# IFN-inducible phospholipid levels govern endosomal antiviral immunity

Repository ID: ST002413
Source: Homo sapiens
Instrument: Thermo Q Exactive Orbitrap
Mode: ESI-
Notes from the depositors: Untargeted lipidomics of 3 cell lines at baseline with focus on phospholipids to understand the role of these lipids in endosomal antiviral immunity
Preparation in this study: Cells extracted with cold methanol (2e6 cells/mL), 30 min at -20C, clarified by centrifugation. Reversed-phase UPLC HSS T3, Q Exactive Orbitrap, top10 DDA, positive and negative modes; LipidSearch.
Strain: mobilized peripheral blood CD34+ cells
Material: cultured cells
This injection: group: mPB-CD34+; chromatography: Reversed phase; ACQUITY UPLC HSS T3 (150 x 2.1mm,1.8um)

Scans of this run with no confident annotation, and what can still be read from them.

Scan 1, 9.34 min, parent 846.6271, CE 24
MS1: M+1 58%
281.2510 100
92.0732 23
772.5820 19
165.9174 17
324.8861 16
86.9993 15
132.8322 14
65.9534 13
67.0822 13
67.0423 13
Likely formula C44H86NO8P ([M+CH3COO]-, ion C46H89NO10P-). Class: Glycerophospholipids. A better scan would help confirm this.
Peak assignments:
- 772.5820 C43H83NO8P- loss of C3H6O2
- 281.2510 C18H33O2-
- 92.0732 C3H10NO2-

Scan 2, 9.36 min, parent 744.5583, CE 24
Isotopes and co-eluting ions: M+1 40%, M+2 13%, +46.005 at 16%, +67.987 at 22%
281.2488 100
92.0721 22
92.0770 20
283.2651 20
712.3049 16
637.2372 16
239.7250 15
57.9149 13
Tentative composition C41H79NO8P-.
Peak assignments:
- 283.2651 C18H35O2-
- 281.2488 C18H33O2-
- 92.0721 C3H10NO2-

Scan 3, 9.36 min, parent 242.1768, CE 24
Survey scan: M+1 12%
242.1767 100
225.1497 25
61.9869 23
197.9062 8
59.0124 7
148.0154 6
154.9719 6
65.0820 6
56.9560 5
The ion is C13H24NO3-. A better scan would help confirm this.

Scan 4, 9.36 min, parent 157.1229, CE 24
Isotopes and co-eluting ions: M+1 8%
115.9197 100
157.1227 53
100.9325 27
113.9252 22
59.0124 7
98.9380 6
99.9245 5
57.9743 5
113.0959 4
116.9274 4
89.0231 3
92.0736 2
Tentative composition C9H17O2-. Much of the strong signal is not assigned to this ion.

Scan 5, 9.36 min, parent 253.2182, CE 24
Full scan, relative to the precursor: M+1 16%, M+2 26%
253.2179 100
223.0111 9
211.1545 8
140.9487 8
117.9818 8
Tentative composition C16H29O2-. A better scan would help confirm this.

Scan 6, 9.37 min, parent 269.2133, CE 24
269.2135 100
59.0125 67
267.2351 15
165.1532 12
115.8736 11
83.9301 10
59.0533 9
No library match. Candidate ion formulas, none certain: C16H29O3- (score 0.28, explains 33%). The spectrum may be mixed.

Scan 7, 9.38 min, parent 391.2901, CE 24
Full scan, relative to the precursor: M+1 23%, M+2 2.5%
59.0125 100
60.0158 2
Tentative composition C21H41O6-. What was isolated is the M+2 isotope of that ion.

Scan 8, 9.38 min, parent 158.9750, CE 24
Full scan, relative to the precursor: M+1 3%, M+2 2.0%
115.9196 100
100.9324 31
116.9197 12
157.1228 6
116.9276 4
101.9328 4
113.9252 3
Reads as inorganic or metal-containing ion.

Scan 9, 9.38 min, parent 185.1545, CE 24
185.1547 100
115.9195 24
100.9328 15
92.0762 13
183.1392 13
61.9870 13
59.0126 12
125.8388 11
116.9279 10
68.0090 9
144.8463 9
The ion is C11H21O2-. A better scan would help confirm this. The spectrum may be mixed.

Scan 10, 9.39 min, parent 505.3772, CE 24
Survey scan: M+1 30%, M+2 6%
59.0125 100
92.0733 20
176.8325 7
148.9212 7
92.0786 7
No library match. Formula: undetermined.

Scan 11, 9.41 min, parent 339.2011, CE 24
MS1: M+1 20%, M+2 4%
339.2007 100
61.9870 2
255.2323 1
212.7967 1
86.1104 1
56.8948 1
Tentative composition C19H31O3S-. A better scan would help confirm this.

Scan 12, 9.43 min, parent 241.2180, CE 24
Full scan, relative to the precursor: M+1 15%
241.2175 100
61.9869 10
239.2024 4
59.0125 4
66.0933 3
Tentative composition C15H29O2-.

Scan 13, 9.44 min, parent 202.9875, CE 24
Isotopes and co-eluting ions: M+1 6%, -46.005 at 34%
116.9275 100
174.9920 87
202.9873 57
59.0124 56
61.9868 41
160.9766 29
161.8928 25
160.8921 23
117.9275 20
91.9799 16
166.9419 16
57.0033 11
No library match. Formula: undetermined. Neutral losses: CO to 174.9920, C2H2O to 160.9766.

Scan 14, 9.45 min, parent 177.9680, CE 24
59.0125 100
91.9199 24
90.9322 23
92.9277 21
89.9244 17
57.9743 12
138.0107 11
Reads as inorganic or metal-containing ion.

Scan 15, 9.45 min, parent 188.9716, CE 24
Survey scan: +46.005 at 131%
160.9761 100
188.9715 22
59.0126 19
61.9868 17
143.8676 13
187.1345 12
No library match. Formula: undetermined. Neutral losses: CO to 160.9761.

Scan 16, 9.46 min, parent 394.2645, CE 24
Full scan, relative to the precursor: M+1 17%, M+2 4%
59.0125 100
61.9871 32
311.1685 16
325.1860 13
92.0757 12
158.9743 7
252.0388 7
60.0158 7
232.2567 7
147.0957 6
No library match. Candidate ion formulas, none certain: C19H40NO5S- (score 0.31, explains 39%).

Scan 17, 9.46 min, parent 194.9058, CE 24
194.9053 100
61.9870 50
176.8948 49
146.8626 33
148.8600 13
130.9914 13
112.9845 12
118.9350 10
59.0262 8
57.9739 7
Reads as inorganic or metal-containing ion.

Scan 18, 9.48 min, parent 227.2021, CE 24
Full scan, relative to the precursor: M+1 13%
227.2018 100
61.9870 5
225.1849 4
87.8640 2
Tentative composition C14H27O2-. A better scan would help confirm this.

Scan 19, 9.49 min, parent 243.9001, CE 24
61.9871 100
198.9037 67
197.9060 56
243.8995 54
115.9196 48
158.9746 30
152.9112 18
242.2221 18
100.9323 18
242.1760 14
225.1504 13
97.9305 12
Reads as inorganic or metal-containing ion.

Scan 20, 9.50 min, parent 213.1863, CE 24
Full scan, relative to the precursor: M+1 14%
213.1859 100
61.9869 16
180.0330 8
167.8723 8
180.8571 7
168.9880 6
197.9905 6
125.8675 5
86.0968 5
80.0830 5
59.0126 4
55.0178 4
Tentative composition C13H25O2-. A better scan would help confirm this.

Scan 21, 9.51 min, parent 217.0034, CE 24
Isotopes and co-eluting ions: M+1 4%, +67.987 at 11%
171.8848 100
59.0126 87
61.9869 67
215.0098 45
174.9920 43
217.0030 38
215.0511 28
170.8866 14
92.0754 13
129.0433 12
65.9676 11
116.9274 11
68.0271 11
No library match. Formula: undetermined. Neutral losses: C2H2O to 174.9920.

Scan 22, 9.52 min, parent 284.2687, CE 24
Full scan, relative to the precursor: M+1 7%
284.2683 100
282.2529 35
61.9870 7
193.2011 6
Tentative composition C18H35O2-. What was isolated is the M+1 isotope of that ion.

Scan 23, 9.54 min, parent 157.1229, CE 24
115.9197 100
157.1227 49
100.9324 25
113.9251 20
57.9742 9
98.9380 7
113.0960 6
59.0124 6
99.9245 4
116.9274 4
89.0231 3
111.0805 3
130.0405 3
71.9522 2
Tentative composition C9H17O2-. Much of the strong signal is not assigned to this ion. The spectrum may be mixed.

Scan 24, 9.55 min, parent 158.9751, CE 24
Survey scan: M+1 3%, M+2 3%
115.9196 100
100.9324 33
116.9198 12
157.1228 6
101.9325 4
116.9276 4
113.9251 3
Reads as inorganic or metal-containing ion.

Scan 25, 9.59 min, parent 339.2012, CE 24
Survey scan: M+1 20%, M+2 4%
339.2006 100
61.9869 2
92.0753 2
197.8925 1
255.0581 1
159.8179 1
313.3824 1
Tentative composition C19H31O3S-. A better scan would help confirm this.
